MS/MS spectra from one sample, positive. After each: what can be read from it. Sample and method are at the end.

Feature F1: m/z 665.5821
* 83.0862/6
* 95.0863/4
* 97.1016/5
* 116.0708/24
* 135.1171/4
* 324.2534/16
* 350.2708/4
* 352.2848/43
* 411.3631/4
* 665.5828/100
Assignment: Ion formula probably C40H77N2O5+. Estimated probability 0.58. It comes off at 12.2 min.
Candidates for C40H76N2O5 [M+H]+, with the chance of each: CCCCCCC=CCCCCCCCC(=O)OC(CCCCCCCCCC)CCCCCCCC(=O)NC(CCCN)C(=O)O: 0.15; CCCCCCCCCCCCCC(CC(=O)NC(CCCN)C(=O)O)OC(=O)CCCCCCCCCC1CC1CCCCCC: 0.08; CCCCCCCCCC=CCCCCCCCC(=O)OC(CCCCCCCC)CCCCCCC(=O)NC(CCCN)C(=O)O: 0.06; other: 0.71
Assigned peaks: 665.5828: C40H77N2O5+ precursor; 352.2848: C21H38NO3+; 324.2534: C19H34NO3+; 135.1171: C10H15+; 116.0708: C5H10NO2+; 97.1016: C7H13+; 95.0863: C7H11+; 83.0862: C6H11+

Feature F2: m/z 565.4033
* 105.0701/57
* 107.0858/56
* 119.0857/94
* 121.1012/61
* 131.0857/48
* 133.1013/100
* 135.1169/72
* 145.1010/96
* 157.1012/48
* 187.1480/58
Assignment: Tentatively CC(C#CC1=C(C)CC(O)CC1(C)C)=CC=CC(C)=CC=CC=C(C)C=CC=C(C)C#CC1C(C)=CC(O)CC1(C)C or a related isomer (C40H52O2, [M+H]+). Likely class: Prenol lipids. Estimated probability 0.50. It comes off at 11.2 min.
Candidates, with the chance of each: violaxanthin, CC(C=CC=C(C)C=CC12OC1(C)CC(O)CC2(C)C)=CC=CC=C(C)C=CC=C(C)C=CC12OC1(C)CC(O)CC2(C)C as [M+H-2H2O]+: 0.05; CC(C#CC1=C(C)CC(O)CC1(C)C)=CC=CC(C)=CC=CC=C(C)C=CC=C(C)C#CC1C(C)=CC(O)CC1(C)C as [M+H]+: 0.05; other: 0.90
Assigned peaks: 187.1480: C14H19+; 157.1012: C12H13+; 145.1010: C11H13+; 135.1169: C10H15+; 133.1013: C10H13+; 131.0857: C10H11+; 121.1012: C9H13+; 119.0857: C9H11+; 107.0858: C8H11+; 105.0701: C8H9+

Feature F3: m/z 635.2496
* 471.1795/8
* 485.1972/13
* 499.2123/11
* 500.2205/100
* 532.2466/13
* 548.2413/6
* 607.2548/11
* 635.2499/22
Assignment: Neutral losses: CO to 607.2548. Tentative formulas, best first: C30H44NaO11S+, score 0.12; C36H35N4O7+, score 0.11. It comes off at 11.3 min.

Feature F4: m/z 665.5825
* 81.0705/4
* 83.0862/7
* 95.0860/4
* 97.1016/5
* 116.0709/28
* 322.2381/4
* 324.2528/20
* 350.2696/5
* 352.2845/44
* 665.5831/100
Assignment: Ion formula probably C40H77N2O5+. Estimated probability 0.58. It comes off at 13.1 min.
Candidates for C40H76N2O5 [M+H]+, with the chance of each: CCCCCCC=CCCCCCCCC(=O)OC(CCCCCCCCCC)CCCCCCCC(=O)NC(CCCN)C(=O)O: 0.15; CCCCCCCCCCCCCC(CC(=O)NC(CCCN)C(=O)O)OC(=O)CCCCCCCCCC1CC1CCCCCC: 0.08; CCCCCCCCCC=CCCCCCCCC(=O)OC(CCCCCCCC)CCCCCCC(=O)NC(CCCN)C(=O)O: 0.06; other: 0.71
Assigned peaks: 665.5831: C40H77N2O5+ precursor; 352.2845: C21H38NO3+; 350.2696: C21H36NO3+; 324.2528: C19H34NO3+; 322.2381: C19H32NO3+; 116.0709: C5H10NO2+; 97.1016: C7H13+; 95.0860: C7H11+; 83.0862: C6H11+; 81.0705: C6H9+

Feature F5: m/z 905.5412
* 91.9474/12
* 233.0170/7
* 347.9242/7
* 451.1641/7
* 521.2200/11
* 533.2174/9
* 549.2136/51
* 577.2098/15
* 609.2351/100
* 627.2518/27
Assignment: Ion formula probably C54H73N4O8+. Estimated probability 0.65. It comes off at 12.7 min.
Assigned peaks: 609.2351: C34H33N4O7+; 577.2098: C33H29N4O6+; 549.2136: C32H29N4O5+; 521.2200: C31H29N4O4+

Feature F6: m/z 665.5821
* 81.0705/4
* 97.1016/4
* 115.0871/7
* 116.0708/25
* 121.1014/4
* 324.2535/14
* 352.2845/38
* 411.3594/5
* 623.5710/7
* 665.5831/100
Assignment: Ion formula probably C40H77N2O5+. Estimated probability 0.58. It comes off at 11.4 min.
Candidates for C40H76N2O5 [M+H]+, with the chance of each: CCCCCCC=CCCCCCCCC(=O)OC(CCCCCCCCCC)CCCCCCCC(=O)NC(CCCN)C(=O)O: 0.15; CCCCCCCCCCCCCC(CC(=O)NC(CCCN)C(=O)O)OC(=O)CCCCCCCCCC1CC1CCCCCC: 0.08; CCCCCCCCCC=CCCCCCCCC(=O)OC(CCCCCCCC)CCCCCCC(=O)NC(CCCN)C(=O)O: 0.06; other: 0.71
Assigned peaks: 665.5831: C40H77N2O5+ precursor; 623.5710: C38H75N2O4+ (C2H2O lost); 411.3594: C24H47N2O3+; 352.2845: C21H38NO3+; 324.2535: C19H34NO3+; 121.1014: C9H13+; 116.0708: C5H10NO2+; 115.0871: C5H11N2O+; 97.1016: C7H13+; 81.0705: C6H9+

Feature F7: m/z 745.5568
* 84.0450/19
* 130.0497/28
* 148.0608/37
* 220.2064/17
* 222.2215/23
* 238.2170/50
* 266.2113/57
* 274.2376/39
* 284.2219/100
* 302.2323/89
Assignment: By mass alone: 148.0608 C5H10NO4+, 130.0497 C5H8NO3+, 84.0450 C4H6NO+. Often a marker: 84.0450 (glutamate or glutamine fragment); isomers are possible. Tentative formulas, best first: C40H77N2O10+, score 0.28. It comes off at 12.8 min.

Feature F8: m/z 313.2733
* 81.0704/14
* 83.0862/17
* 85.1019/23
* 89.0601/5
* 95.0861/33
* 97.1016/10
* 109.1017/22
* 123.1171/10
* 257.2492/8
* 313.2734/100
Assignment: Likely the lipid MG 16:0 (C19H38O4, [M+H-H2O]+). Estimated probability 0.82. It comes off at 12.8 min.
Assigned peaks: 313.2734: C19H37O3+ precursor; 123.1171: C9H15+ (C10H22O3 lost); 109.1017: C8H13+; 97.1016: C7H13+; 95.0861: C7H11+; 85.1019: C6H13+; 83.0862: C6H11+; 81.0704: C6H9+

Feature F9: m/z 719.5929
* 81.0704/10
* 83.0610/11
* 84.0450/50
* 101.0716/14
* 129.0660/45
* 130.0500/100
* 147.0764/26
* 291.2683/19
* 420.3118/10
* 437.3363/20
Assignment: Ion formula probably C43H79N2O6+. Estimated probability 0.69. It comes off at 11.8 min.
Candidates for C43H78N2O6 [M+H]+, with the chance of each: CCCCCCCCC=CCCCCCCCC(=O)OC(CCCCCCCC=CCCCCCCCC)CC(=O)NC(CCC(N)=O)C(=O)O (in silico): 0.11; CCCCCCCCC=CCCCCCCCC(=O)OC(C=CCCCCCCCC)CCCCCCCCC(=O)NC(CCC(N)=O)C(=O)O (in silico): 0.03; CCCCCCC=CCCCCCCCC(=O)OC(CCCC=CCCCCCCCC)CCCCCCCC(=O)NC(CCC(N)=O)C(=O)O (in silico): 0.03; other: 0.83
Assigned peaks: 420.3118: C25H42NO4+; 291.2683: C20H35O+; 147.0764: C5H11N2O3+; 130.0500: C5H8NO3+; 129.0660: C5H9N2O2+; 101.0716: C4H9N2O+; 84.0450: C4H6NO+; 83.0610: C4H7N2+; 81.0704: C6H9+

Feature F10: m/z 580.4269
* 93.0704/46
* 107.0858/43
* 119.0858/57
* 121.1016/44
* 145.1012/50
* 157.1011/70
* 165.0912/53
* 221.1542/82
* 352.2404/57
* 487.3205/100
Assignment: By mass alone: 165.0912 C10H13O2+, 157.1011 C12H13+, 145.1012 C11H13+, 121.1016 C9H13+, 119.0858 C9H11+, 107.0858 C8H11+, 93.0704 C7H9+. It comes off at 11.4 min.

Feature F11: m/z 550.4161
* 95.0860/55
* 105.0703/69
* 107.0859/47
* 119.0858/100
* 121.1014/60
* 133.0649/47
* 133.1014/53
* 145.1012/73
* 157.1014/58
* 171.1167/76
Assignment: By mass alone: 171.1167 C13H15+, 157.1014 C12H13+, 145.1012 C11H13+, 133.1014 C10H13+, 121.1014 C9H13+, 119.0858 C9H11+, 107.0859 C8H11+, 105.0703 C8H9+, 95.0860 C7H11+. It comes off at 11.2 min.

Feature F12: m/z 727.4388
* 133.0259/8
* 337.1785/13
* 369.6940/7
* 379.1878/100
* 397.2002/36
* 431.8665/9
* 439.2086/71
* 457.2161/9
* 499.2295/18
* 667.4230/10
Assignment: Ion formula probably C40H64NaO10+. Estimated probability 0.55. It comes off at 12.0 min.
Assigned peaks: 667.4230: C40H59O8+ (H5NaO2 lost); 499.2295: C26H36NaO8+; 439.2086: C24H32NaO6+; 379.1878: C22H28NaO4+; 337.1785: C20H26NaO3+; 133.0259: C6H6NaO2+

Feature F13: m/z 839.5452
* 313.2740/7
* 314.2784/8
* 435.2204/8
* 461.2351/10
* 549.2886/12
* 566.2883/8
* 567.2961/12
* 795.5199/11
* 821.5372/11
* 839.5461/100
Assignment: Neutral losses: H2O to 821.5372. It comes off at 11.3 min.

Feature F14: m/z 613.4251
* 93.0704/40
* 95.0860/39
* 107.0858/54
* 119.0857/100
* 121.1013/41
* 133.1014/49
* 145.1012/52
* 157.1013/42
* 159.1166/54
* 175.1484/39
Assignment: Ion formula probably C41H57O4+. Estimated probability 0.72. It comes off at 11.9 min.
Assigned peaks: 175.1484: C13H19+; 159.1166: C12H15+; 157.1013: C12H13+; 145.1012: C11H13+; 133.1014: C10H13+; 121.1013: C9H13+; 119.0857: C9H11+; 107.0858: C8H11+; 95.0860: C7H11+; 93.0704: C7H9+

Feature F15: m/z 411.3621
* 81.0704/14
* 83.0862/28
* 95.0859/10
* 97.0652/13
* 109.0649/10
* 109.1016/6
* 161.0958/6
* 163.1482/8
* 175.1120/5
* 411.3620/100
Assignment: C29H47O+; most likely C29H46O as [M+H]+. No structure assigned. Estimated probability 0.90. It comes off at 12.7 min.
Candidates for C29H46O [M+H]+, with the chance of each: Stigmasta-4,22-dien-3-one, CCC(C=CC(C)C1CCC2C3CCC4=CC(=O)CCC4(C)C3CCC12C)C(C)C: 0.49; other: 0.51
Assigned peaks: 411.3620: C29H47O+ precursor; 175.1120: C12H15O+; 163.1482: C12H19+; 161.0958: C11H13O+; 109.1016: C8H13+; 109.0649: C7H9O+; 97.0652: C6H9O+; 95.0859: C7H11+; 83.0862: C6H11+; 81.0704: C6H9+

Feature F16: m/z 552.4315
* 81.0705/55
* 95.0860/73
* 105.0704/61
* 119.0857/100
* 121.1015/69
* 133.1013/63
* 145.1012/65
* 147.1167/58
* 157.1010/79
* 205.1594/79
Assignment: By mass alone: 157.1010 C12H13+, 147.1167 C11H15+, 145.1012 C11H13+, 133.1013 C10H13+, 121.1015 C9H13+, 119.0857 C9H11+, 105.0704 C8H9+, 95.0860 C7H11+, 81.0705 C6H9+. It comes off at 11.6 min.

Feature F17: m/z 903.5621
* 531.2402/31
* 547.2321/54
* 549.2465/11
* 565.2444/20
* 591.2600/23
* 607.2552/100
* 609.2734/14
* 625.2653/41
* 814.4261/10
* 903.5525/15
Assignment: C55H75N4O7+; most likely C55H74N4O7 as [M+H]+. No structure assigned. Likely class: Tetrapyrroles and derivatives. Estimated probability 0.76. It comes off at 13.0 min.
Candidates for C55H74N4O7 [M+H]+, with the chance of each: C=Cc1c(C)c2cc3nc(c4c5nc(cc6[nH]c(cc1[nH]2)c(C)c6CC)C(C)=C5C(=O)OC4(O)C(=O)OC)C(CCC(=O)OCC=C(C)CCCC(C)CCCC(C)CCCC(C)C)C3C: 0.29; C=Cc1c(C)c2cc3nc(c4c5[nH]c(cc6nc(cc1[nH]2)C(CO)=C6CC)c(C)c5C(=O)C4(O)C(=O)OC)C(CCC(=O)OCC=C(C)CCCC(C)CCCC(C)CCCC(C)C)C3C (in silico): 0.09; other: 0.62
Assigned peaks: 625.2653: C35H37N4O7+; 607.2552: C35H35N4O6+; 591.2600: C35H35N4O5+; 565.2444: C33H33N4O5+; 549.2465: C30H35N3O7+•; 547.2321: C30H33N3O7+•

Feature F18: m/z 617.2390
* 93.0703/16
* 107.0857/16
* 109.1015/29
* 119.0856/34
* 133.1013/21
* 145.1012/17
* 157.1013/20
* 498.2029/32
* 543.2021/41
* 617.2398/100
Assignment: By mass alone: 157.1013 C12H13+, 145.1012 C11H13+, 133.1013 C10H13+, 119.0856 C9H11+, 109.1015 C8H13+, 107.0857 C8H11+, 93.0703 C7H9+. Tentative formulas, best first: C36H33N4O6+, score 0.11. It comes off at 11.3 min.

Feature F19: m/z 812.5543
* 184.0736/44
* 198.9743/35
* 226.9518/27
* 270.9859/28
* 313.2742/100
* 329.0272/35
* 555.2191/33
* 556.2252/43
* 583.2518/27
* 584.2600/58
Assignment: Unassigned. It comes off at 13.1 min.

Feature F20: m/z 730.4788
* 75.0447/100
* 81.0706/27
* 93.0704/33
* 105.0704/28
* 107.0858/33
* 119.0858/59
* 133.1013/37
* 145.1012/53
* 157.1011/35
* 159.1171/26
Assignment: By mass alone: 159.1171 C12H15+, 157.1011 C12H13+, 145.1012 C11H13+, 133.1013 C10H13+, 119.0858 C9H11+, 107.0858 C8H11+, 105.0704 C8H9+, 93.0704 C7H9+, 75.0447 C3H7O2+. Tentative formulas, best first: C44H64N3O6+, score 0.16. It comes off at 11.4 min.

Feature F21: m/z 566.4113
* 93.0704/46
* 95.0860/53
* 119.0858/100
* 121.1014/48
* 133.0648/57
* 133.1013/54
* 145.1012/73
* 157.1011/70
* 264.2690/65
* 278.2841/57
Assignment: By mass alone: 157.1011 C12H13+, 145.1012 C11H13+, 133.1013 C10H13+, 121.1014 C9H13+, 119.0858 C9H11+, 95.0860 C7H11+, 93.0704 C7H9+. It comes off at 12.1 min.

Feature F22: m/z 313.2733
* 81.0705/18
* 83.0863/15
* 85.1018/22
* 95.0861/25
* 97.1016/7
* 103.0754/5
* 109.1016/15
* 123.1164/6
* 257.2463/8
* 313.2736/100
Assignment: Likely the lipid MG 16:0 (C19H38O4, [M+H-H2O]+). Estimated probability 0.82. It comes off at 12.4 min.
Assigned peaks: 313.2736: C19H37O3+ precursor; 123.1164: C9H15+ (C10H22O3 lost); 109.1016: C8H13+; 103.0754: C5H11O2+; 97.1016: C7H13+; 95.0861: C7H11+; 85.1018: C6H13+; 83.0863: C6H11+; 81.0705: C6H9+

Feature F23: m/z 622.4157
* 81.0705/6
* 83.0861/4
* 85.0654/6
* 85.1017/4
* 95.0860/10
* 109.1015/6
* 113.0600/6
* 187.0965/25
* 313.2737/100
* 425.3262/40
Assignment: Tentative formulas, best first: C31H60NO11+, score 0.67. Top candidate: [M+NH4]+ of C31H56O11. If C31H60NO11+: peaks explained: 425.3262 C25H45O5+, 313.2737 C19H37O3+, 187.0965 C9H15O4+, 113.0600 C6H9O2+, 109.1015 C8H13+, 95.0860 C7H11+, 85.1017 C6H13+, 85.0654 C5H9O+, 83.0861 C6H11+, 81.0705 C6H9+. It comes off at 10.8 min.

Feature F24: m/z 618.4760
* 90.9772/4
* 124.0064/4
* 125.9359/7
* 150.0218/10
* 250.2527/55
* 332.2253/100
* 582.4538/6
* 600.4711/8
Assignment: Tentatively Flavocristamide A, CC(C)CCCCCCCCCC=CC(O)C(CS(=O)(=O)O)NC(=O)CC(O)CCCCCCCCCCCC(C)C or a related isomer (C34H67NO6S, [M+H]+). Likely class: Fatty Acyls. Estimated probability 0.59. It comes off at 13.1 min.
Candidates for C34H67NO6S [M+H]+, with the chance of each: Flavocristamide A, CC(C)CCCCCCCCCC=CC(O)C(CS(=O)(=O)O)NC(=O)CC(O)CCCCCCCCCCCC(C)C: 0.59; CCCCCCCCCCCCC=CC(O)C(CS(=O)(=O)O)NC(=O)C(O)CCCCCCCCCCCCCCC: 0.09; other: 0.32
Assigned peaks: 332.2253: C17H34NO3S+; 250.2527: C17H32N+; 150.0218: C4H8NO3S+; 124.0064: C2H6NO3S+

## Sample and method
Source given for the study: environmental samples
Acquired on: Q Exactive
Preparation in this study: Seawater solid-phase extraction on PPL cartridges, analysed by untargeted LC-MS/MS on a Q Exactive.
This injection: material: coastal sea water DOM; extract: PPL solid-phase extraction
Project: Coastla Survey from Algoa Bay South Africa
